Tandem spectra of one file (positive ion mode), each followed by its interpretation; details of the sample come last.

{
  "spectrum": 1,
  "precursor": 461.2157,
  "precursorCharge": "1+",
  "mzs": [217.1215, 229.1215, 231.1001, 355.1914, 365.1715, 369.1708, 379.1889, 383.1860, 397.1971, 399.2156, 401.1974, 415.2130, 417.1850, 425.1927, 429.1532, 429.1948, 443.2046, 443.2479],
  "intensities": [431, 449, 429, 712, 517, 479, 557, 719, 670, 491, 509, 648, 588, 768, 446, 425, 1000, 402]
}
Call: Ion formula C25H33O8+; adduct and structure open. Elutes at 422 s.

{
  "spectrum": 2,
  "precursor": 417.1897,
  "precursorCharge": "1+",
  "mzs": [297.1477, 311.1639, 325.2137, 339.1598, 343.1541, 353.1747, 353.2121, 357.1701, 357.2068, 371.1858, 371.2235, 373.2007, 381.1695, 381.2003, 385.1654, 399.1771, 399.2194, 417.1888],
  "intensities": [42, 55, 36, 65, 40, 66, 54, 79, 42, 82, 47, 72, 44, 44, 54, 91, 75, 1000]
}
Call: Best ion formula, uncertain: C23H29O7+. A better scan would help confirm this. Elutes at 440 s.

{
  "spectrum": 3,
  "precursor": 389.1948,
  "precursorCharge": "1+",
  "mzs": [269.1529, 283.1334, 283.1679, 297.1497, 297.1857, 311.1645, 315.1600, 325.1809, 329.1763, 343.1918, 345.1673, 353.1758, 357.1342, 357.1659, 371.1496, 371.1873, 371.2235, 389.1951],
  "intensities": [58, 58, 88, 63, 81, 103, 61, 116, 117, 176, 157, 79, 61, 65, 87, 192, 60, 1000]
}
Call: Ion formula C22H29O6+; adduct and structure open. A better scan would help confirm this. Elutes at 431 s.

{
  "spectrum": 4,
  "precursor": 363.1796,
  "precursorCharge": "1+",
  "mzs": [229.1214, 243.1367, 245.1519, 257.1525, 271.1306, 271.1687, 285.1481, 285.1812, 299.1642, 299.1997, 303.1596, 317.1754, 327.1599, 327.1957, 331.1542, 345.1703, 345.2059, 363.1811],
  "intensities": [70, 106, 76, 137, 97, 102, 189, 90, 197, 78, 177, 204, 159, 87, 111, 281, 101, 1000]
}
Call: Precursor loses CH2O2 + H2O to 299.1642. Elutes at 433 s.

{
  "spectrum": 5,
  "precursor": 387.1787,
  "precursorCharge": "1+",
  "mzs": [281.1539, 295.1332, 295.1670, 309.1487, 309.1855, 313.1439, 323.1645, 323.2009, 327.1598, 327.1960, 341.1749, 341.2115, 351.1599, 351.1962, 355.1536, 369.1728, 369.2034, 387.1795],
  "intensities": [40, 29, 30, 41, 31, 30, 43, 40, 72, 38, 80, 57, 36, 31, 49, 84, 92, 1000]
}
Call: Best ion formula, uncertain: C22H27O6+. May be an in-source fragment. Elutes at 449 s.

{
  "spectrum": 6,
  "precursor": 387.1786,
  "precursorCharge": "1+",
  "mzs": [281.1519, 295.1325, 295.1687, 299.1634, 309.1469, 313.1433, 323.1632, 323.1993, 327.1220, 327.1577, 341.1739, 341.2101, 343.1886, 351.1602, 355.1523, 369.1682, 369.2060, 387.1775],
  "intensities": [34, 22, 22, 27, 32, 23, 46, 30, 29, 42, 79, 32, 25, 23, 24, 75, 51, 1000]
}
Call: Best ion formula, uncertain: C22H27O6+. May be an in-source fragment. Elutes at 426 s.
Assigned peaks: 281.1519 C19H21O2+ | 295.1325 C19H19O3+ (C3H8O3 lost) | 295.1687 C20H23O2+ (C2H4O4 lost) | 299.1634 C19H23O3+ (C3H4O3 lost) | 309.1469 C20H21O3+ (C2H6O3 lost) | 323.1632 C21H23O3+ (CH2O2 + H2O lost) | 327.1220 C19H19O5+ (C3H8O lost) | 327.1577 C20H23O4+ (C2H4O2 lost) | 341.1739 C21H25O4+ (CH2O2 lost) | 343.1886 C21H27O4+ (CO2 lost) | 355.1523 C21H23O5+ (CH4O lost) | 369.1682 C22H25O5+ (H2O lost) | 387.1775 C22H27O6+ (precursor)

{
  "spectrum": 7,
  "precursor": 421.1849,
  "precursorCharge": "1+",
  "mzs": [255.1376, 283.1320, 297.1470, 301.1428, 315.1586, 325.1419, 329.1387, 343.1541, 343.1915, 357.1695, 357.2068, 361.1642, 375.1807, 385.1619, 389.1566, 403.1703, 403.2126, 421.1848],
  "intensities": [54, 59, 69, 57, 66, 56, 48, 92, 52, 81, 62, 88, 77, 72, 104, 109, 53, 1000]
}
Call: Ion formula C22H29O8+; adduct and structure open. Elutes at 411 s.
Assigned peaks: 255.1376 C17H19O2+ | 283.1320 C18H19O3+ | 297.1470 C19H21O3+ | 301.1428 C18H21O4+ | 315.1586 C19H23O4+ | 325.1419 C20H21O4+ (C2H8O4 lost) | 385.1619 C22H25O6+ (2 H2O lost) | 389.1566 C21H25O7+ (CH4O lost) | 421.1848 C22H29O8+ (precursor)

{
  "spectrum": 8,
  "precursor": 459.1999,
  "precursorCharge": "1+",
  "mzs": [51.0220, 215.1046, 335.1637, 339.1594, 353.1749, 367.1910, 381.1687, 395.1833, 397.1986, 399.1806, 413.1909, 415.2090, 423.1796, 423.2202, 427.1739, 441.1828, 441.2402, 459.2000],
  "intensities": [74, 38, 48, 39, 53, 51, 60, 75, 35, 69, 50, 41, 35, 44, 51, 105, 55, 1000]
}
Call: Best ion formula, uncertain: C25H31O8+. A better scan would help confirm this. Elutes at 418 s.
Assigned peaks: 51.0220 C4H3+ | 381.1687 C23H25O5+ (C2H6O3 lost) | 395.1833 C24H27O5+ (CH2O2 + H2O lost) | 397.1986 C24H29O5+ (CH2O3 lost) | 415.2090 C24H31O6+ (CO2 lost) | 423.1796 C25H27O6+ (2 H2O lost) | 427.1739 C24H27O7+ (CH4O lost) | 459.2000 C25H31O8+ (precursor)

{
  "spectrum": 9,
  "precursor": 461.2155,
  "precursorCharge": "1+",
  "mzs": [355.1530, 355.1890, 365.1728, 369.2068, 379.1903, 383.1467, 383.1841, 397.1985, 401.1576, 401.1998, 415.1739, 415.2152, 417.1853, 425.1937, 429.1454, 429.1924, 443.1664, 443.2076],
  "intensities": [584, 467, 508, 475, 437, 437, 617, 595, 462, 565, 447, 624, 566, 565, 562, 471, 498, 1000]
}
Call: Best ion formula, uncertain: C25H33O8+. Elutes at 420 s.
Assigned peaks: 355.1530 C21H23O5+ | 355.1890 C22H27O4+ | 365.1728 C23H25O4+ (C2H8O4 lost) | 383.1467 C22H23O6+ (C3H10O2 lost) | 383.1841 C23H27O5+ (C2H6O3 lost) | 397.1985 C24H29O5+ (CH2O2 + H2O lost) | 401.1576 C22H25O7+ (C3H8O lost) | 415.1739 C23H27O7+ (C2H6O lost) | 425.1937 C25H29O6+ (2 H2O lost)

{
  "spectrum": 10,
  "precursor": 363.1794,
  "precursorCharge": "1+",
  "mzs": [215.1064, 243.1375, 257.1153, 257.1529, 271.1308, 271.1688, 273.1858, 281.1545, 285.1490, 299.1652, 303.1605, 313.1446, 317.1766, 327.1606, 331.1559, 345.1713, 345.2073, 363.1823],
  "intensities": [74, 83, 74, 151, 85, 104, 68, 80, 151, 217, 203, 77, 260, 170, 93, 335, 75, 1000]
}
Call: No annotation. Elutes at 412 s.

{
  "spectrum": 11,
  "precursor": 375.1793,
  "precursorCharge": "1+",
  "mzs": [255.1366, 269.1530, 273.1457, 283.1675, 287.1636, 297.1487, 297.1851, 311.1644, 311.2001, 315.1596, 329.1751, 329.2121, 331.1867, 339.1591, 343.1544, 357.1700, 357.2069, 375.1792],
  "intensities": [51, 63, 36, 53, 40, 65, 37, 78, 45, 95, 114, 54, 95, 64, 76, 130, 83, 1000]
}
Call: Best ion formula, uncertain: C21H27O6+. May be an in-source fragment. Elutes at 450 s.

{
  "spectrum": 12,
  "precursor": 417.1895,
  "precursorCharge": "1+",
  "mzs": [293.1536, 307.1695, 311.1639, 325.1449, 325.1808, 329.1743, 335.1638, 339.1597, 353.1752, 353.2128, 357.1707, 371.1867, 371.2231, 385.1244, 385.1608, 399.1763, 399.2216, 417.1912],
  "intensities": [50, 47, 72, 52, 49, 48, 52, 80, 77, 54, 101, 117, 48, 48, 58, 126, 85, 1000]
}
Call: Ion formula C23H29O7+; adduct and structure open. A better scan would help confirm this. Elutes at 417 s.

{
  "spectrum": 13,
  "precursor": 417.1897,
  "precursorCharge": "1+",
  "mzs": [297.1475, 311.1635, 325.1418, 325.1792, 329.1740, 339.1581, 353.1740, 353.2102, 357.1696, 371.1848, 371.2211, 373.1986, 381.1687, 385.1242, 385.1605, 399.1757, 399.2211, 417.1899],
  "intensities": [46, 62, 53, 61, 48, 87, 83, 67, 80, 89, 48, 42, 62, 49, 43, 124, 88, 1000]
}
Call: Best ion formula, uncertain: C23H29O7+. Elutes at 419 s.
Structure candidates for C23H28O7 [M+H]+, most likely first: COC(=O)C1C2=C(C(=O)C3(C)C(=O)CC(C)(O)C23)C23CCCC(C)(C)C2C1OC3=O: 18% | not listed: 82%
Assigned peaks: 297.1475 C19H21O3+ | 311.1635 C20H23O3+ | 325.1418 C20H21O4+ (C3H8O3 lost) | 325.1792 C21H25O3+ (C2H4O4 lost) | 329.1740 C20H25O4+ (C3H4O3 lost) | 339.1581 C21H23O4+ (C2H6O3 lost) | 353.1740 C22H25O4+ (CH2O2 + H2O lost) | 373.1986 C22H29O5+ (CO2 lost) | 381.1687 C23H25O5+ (2 H2O lost) | 417.1899 C23H29O7+ (precursor)

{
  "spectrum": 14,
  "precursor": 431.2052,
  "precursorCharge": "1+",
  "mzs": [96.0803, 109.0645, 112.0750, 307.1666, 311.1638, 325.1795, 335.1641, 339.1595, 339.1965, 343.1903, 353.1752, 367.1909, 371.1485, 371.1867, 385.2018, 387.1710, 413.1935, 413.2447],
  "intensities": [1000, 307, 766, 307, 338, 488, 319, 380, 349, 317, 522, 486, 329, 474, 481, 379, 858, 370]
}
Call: Formula candidates: C23H26F3N4O+ 0.90. Top candidate: [M+H]+ of C23H25F3N4O. Assuming C23H26F3N4O+: fragment formulas: 413.1935 C23H24F3N4+, 367.1909 C21H24FN4O+, 353.1752 C20H22FN4O+, 343.1903 C22H23N4+, 339.1965 C20H24FN4+, 339.1595 C19H20FN4O+, 112.0750 C6H10NO+, 109.0645 C7H9O+, 96.0803 C6H10N+. Precursor loses H2O to 413.1935. Elutes at 419 s.

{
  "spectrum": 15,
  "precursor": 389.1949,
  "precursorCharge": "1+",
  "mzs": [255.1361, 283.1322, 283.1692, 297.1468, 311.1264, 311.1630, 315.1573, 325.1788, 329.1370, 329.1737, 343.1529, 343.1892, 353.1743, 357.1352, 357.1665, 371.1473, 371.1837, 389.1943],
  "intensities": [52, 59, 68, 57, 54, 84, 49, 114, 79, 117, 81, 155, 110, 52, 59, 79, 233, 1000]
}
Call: Ion C22H29O6+, likely [M+H]+ of C22H28O6; structure open. Elutes at 423 s.
Structure candidates for C22H28O6 [M+H]+, most likely first: Quassin, COC1=CC(C)C2CC3OC(=O)CC4C(C)=C(OC)C(=O)C(C2(C)C1=O)C34C: 30% | COC1=CC(C)C2CC3OC(=O)C=C4C(C)C5OCOC5C(C43C)C2(C)C1=O: 10% | not listed: 60%
Assigned peaks: 255.1361 C17H19O2+ | 283.1322 C18H19O3+ | 297.1468 C19H21O3+ (C3H8O3 lost) | 311.1264 C19H19O4+ (C3H10O2 lost) | 311.1630 C20H23O3+ (C2H6O3 lost) | 315.1573 C19H23O4+ (C3H6O2 lost) | 325.1788 C21H25O3+ (CH2O2 + H2O lost) | 329.1370 C19H21O5+ (C3H8O lost) | 329.1737 C20H25O4+ (C2H4O2 lost) | 343.1529 C20H23O5+ (C2H6O lost) | 343.1892 C21H27O4+ (CH2O2 lost) | 371.1837 C22H27O5+ (H2O lost) | 389.1943 C22H29O6+ (precursor)

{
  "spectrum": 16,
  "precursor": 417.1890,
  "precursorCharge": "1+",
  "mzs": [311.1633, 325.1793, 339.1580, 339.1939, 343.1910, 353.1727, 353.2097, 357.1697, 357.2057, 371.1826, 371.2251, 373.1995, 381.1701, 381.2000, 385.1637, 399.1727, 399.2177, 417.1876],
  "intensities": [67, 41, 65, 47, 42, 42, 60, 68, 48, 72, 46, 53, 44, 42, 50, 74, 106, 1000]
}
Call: Best ion formula, uncertain: C23H29O7+. Elutes at 454 s.
Structure candidates for C23H28O7 [M+H]+, most likely first: COC(=O)C1C2=C(C(=O)C3(C)C(=O)CC(C)(O)C23)C23CCCC(C)(C)C2C1OC3=O: 17% | not listed: 83%
Assigned peaks: 311.1633 C20H23O3+ | 325.1793 C21H25O3+ (C2H4O4 lost) | 339.1580 C21H23O4+ (C2H6O3 lost) | 339.1939 C22H27O3+ (CH2O4 lost) | 353.1727 C22H25O4+ (CH2O2 + H2O lost) | 371.1826 C22H27O5+ (CH2O2 lost) | 373.1995 C22H29O5+ (CO2 lost) | 385.1637 C22H25O6+ (CH4O lost) | 417.1876 C23H29O7+ (precursor)

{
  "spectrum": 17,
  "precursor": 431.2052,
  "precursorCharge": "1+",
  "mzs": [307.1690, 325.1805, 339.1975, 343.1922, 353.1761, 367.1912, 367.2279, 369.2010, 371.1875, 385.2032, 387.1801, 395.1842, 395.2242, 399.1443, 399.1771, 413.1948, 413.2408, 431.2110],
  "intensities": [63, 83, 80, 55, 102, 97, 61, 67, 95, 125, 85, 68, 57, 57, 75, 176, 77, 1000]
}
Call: Precursor loses H2O to 413.1948, CH4O to 399.1771, 2 H2O to 395.1842. Elutes at 435 s.

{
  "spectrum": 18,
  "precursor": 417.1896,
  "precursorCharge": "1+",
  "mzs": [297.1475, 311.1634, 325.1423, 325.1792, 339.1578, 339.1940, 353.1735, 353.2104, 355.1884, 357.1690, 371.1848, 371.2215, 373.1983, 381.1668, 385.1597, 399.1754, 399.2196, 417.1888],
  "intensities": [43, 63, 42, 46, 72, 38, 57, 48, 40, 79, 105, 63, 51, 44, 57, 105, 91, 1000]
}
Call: Best ion formula, uncertain: C23H29O7+. Elutes at 438 s.
Structure candidates for C23H28O7 [M+H]+, most likely first: COC(=O)C1C2=C(C(=O)C3(C)C(=O)CC(C)(O)C23)C23CCCC(C)(C)C2C1OC3=O: 18% | not listed: 82%
Assigned peaks: 297.1475 C19H21O3+ | 311.1634 C20H23O3+ | 325.1423 C20H21O4+ (C3H8O3 lost) | 325.1792 C21H25O3+ (C2H4O4 lost) | 339.1578 C21H23O4+ (C2H6O3 lost) | 339.1940 C22H27O3+ (CH2O4 lost) | 353.1735 C22H25O4+ (CH2O2 + H2O lost) | 355.1884 C22H27O4+ (CH2O3 lost) | 357.1690 C21H25O5+ (C2H4O2 lost) | 373.1983 C22H29O5+ (CO2 lost) | 381.1668 C23H25O5+ (2 H2O lost) | 417.1888 C23H29O7+ (precursor)

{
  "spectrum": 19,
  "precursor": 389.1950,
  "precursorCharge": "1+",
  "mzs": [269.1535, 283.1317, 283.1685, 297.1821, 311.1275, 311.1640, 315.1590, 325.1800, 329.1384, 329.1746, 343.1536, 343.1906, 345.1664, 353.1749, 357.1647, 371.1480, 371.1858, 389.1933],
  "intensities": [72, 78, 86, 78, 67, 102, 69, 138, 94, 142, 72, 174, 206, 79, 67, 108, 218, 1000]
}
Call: Ion C22H29O6+, likely [M+H]+ of C22H28O6; structure open. Elutes at 429 s.

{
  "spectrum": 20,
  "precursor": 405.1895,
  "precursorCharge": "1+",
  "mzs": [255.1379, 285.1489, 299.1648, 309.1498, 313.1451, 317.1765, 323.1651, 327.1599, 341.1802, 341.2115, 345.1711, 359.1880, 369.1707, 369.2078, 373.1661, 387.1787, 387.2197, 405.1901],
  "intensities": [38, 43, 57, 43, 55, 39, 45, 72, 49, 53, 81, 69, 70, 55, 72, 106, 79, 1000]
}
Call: Best ion formula, uncertain: C22H29O7+. Elutes at 449 s.

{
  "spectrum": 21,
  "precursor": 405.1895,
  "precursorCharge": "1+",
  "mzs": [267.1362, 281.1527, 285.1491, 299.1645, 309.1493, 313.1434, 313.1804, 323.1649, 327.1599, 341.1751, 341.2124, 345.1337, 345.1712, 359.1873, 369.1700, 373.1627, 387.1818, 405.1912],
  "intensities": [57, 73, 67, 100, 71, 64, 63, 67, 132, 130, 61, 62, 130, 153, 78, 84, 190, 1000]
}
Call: Ion formula C22H29O7+; adduct and structure open. A better scan would help confirm this. Elutes at 411 s.

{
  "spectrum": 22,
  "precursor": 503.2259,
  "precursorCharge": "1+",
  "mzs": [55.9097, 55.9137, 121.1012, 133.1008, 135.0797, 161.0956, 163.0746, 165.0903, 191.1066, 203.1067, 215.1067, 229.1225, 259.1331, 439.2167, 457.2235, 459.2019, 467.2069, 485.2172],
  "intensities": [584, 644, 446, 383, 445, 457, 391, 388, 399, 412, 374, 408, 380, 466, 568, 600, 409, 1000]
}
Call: Best ion formula, uncertain: C27H35O9+. Elutes at 412 s.

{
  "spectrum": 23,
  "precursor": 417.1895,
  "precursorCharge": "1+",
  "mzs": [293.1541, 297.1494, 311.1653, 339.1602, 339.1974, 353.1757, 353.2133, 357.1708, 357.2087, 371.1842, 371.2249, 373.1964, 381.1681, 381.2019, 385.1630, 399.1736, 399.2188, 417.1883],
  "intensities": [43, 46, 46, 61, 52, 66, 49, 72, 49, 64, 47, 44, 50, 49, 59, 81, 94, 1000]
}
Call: Best ion formula, uncertain: C23H29O7+. A better scan would help confirm this. Elutes at 451 s.

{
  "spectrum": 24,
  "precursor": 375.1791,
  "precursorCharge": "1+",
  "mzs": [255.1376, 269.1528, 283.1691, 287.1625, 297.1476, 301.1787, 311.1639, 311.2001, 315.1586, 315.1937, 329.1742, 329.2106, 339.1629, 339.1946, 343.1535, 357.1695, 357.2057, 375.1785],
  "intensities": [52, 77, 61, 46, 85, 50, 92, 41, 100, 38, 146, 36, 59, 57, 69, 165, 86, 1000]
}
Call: Ion C21H27O6+, likely [M+H]+ of C21H26O6; structure open. Elutes at 435 s.
Assigned peaks: 255.1376 C17H19O2+ | 269.1528 C18H21O2+ | 287.1625 C18H23O3+ (C3H4O3 lost) | 297.1476 C19H21O3+ (C2H6O3 lost) | 301.1787 C19H25O3+ (C2H2O3 lost) | 315.1586 C19H23O4+ (C2H4O2 lost) | 329.1742 C20H25O4+ (CH2O2 lost) | 343.1535 C20H23O5+ (CH4O lost) | 375.1785 C21H27O6+ (precursor)

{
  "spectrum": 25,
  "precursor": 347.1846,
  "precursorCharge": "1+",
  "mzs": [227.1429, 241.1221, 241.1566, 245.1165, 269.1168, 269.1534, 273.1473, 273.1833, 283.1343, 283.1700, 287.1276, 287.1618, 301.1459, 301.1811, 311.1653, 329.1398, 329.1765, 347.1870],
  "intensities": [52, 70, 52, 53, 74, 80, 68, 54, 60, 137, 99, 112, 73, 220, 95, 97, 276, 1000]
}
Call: Precursor loses C2H4O2 to 287.1618, C2H2O3 to 273.1833. Elutes at 429 s.

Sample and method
Source given for the study: environmental samples
MS platform: Q Exactive
Run details: material: deep seawater dissolved organic matter; setting: California Current Ecosystem, deep water (>500 m)
Data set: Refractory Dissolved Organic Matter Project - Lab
